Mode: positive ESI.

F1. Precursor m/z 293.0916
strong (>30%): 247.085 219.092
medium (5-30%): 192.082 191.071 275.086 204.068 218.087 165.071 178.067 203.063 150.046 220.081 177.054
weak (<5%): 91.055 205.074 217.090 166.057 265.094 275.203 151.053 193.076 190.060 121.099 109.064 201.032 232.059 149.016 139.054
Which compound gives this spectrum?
Likely formula C17H12N2O3 ([M+H]+, ion C17H13N2O3+). RT 1203 s.

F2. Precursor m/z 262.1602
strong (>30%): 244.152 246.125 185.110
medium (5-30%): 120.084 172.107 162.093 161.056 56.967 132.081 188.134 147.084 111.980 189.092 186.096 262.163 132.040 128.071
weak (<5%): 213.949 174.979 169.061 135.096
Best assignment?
Neutral losses: H2O to 244.152. Fragments with one fitting formula: 132.081 C9H10N+, 128.071 C6H10NO2+. No formula scored well. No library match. RT 1203 s.

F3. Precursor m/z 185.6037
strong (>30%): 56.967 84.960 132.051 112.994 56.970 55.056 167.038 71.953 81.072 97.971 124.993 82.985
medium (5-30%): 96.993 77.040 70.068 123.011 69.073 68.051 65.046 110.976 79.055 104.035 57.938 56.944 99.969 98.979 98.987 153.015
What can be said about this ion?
No formula scored well. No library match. RT 1212 s.

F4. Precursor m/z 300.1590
strong (>30%): 198.093 [C13H12NO+] 254.152
medium (5-30%): 142.077 [C11H10+•] 282.055 212.118 284.040 170.097 [C12H12N+] 169.086 [C9H13O3+] 186.098 81.070 [C6H9+] 167.079 158.090 91.056 237.163 107.088 79.055 [C6H7+] 128.055 282.155 121.105 115.053 57.071 [C4H9+] 159.028 251.975
weak (<5%): 128.063 93.075 89.065 83.085 254.114
Identity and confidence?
Likely formula C18H21NO3 ([M+H]+, ion C18H22NO3+). Confidence 0.82. RT 1203 s.

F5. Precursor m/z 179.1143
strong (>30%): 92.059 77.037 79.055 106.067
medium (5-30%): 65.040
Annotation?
No formula scored well. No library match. RT 1211 s.

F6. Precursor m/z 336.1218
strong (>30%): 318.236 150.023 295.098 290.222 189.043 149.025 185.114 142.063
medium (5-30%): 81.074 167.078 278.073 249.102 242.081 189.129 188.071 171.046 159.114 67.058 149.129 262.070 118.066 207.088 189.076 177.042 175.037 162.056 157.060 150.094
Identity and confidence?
Ion formula probably C18H19NNaO4+. This ion alone may not settle the call. RT 1201 s.

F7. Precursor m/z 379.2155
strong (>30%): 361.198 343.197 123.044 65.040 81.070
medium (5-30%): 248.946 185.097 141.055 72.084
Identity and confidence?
Neutral losses: 2 H2O to 343.197. Fragments with one fitting formula: 81.070 C6H9+. No formula scored well. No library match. RT 1210 s.

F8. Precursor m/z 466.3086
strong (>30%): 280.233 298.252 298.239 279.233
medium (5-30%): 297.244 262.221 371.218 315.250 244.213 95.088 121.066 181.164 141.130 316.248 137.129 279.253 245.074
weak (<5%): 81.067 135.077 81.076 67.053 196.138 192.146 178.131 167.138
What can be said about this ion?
Ion formula probably C23H45O9+. What was isolated is the M+1 isotope of that ion. RT 1207 s.

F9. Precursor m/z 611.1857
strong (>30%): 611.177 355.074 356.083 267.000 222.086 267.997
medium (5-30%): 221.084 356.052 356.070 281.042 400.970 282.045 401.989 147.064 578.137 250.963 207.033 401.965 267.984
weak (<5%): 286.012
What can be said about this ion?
Likely siloxane background ion. Confidence 0.95. RT 1211 s.

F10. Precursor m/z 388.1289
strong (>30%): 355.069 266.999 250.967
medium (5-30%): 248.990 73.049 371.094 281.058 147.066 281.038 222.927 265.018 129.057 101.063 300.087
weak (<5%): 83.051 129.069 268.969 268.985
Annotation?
Likely siloxane background ion. Confidence 0.95. RT 1212 s.

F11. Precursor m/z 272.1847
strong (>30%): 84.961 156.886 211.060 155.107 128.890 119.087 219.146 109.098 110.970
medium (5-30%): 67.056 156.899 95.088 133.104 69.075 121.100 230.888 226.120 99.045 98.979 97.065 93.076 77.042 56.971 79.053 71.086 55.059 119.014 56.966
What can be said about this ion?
Ion formula probably C14H26NO4+. The call may need more than this one scan. Much of the strong signal is not assigned to this ion. RT 1202 s.

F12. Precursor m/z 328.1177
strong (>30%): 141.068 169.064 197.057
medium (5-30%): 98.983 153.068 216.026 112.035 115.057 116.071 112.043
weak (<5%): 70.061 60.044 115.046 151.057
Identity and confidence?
Ion formula probably C18H18NO5+. Much of the strong signal is not assigned to this ion. RT 1205 s.

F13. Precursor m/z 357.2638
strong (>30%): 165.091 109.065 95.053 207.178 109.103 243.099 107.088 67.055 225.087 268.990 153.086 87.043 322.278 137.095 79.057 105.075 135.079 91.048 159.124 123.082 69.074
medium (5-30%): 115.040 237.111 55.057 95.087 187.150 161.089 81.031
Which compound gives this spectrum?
Ion formula probably C20H37O5+. Much of the strong signal is not assigned to this ion. RT 1214 s.

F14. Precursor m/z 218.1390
strong (>30%): 200.130 [C10H18NO3+]
medium (5-30%): 84.082 156.100 110.102 128.108 [C7H14NO+]
weak (<5%): 81.036 132.970 126.093 86.061 176.966 138.085 113.060
What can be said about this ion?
Ion formula probably C10H20NO4+. The call may need more than this one scan. Confidence 0.59. RT 1209 s.

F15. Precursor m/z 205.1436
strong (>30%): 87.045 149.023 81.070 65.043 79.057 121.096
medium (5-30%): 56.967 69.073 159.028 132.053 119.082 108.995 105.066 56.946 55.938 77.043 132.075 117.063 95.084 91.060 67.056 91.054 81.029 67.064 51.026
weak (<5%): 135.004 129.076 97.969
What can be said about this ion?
Ion formula probably C10H21O4+. Much of the strong signal is not assigned to this ion. RT 1213 s.

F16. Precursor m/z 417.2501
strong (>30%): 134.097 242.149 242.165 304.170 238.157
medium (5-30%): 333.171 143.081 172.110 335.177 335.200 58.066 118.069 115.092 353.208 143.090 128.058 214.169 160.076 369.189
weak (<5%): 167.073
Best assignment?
Fragments with one fitting formula: 134.097 C9H12N+, 58.066 C3H8N+. No formula scored well. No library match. RT 1217 s.

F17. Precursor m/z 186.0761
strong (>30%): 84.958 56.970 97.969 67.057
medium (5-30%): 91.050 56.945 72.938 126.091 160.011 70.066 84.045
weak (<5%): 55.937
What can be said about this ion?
Fragments with one fitting formula: 84.045 C4H6NO+, 70.066 C4H8N+. No formula scored well. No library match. RT 1212 s.

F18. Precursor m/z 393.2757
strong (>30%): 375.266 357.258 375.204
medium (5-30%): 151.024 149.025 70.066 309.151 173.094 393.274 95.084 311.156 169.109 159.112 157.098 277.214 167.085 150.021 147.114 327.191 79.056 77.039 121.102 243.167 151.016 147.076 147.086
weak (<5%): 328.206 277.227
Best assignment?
Neutral losses: H2O to 375.266. Fragments with one fitting formula: 147.076 C5H11N2O3+, 121.102 C9H13+, 77.039 C6H5+, 70.066 C4H8N+. No formula scored well. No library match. RT 1219 s.

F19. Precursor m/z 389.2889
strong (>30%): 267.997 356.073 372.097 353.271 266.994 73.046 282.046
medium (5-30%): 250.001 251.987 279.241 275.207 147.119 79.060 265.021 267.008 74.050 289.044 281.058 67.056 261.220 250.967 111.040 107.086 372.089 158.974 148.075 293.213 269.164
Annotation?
Neutral losses: 2 H2O to 353.271. Fragments with one fitting formula: 107.086 C8H11+. No formula scored well. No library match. RT 1217 s.

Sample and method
Source given for the study: vinegar
Mass spectrometer: Agilent 5977B,  TripleTOF5600
Material: commercial vinegar
Dataset: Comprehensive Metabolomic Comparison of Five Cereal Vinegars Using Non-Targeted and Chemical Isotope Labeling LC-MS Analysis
